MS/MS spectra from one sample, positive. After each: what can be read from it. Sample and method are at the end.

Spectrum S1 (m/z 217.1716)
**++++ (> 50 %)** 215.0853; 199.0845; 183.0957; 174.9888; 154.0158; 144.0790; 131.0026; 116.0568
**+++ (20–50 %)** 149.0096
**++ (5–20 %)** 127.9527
Best ion formula, uncertain: C14H21N2+. This scan alone may not settle the call. Some main peaks are unassigned, so the spectrum may be mixed. RT = 1.8 min

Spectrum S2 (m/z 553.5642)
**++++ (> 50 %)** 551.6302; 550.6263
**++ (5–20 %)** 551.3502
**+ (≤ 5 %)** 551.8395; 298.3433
Reads as inorganic or metal-containing ion. RT = 8.6 min

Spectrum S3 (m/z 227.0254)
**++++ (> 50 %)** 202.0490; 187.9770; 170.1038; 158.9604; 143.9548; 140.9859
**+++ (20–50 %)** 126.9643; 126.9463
Reads as inorganic or metal-containing ion. RT = 8.9 min

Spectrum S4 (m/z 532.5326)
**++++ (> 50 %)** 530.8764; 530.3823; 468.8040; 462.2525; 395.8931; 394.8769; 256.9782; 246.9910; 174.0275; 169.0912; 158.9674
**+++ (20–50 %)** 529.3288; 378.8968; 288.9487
Reads as inorganic or metal-containing ion. RT = 10.1 min

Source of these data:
Species named by the depositors: Homo sapiens
Mass spectrometer: maXis
Title: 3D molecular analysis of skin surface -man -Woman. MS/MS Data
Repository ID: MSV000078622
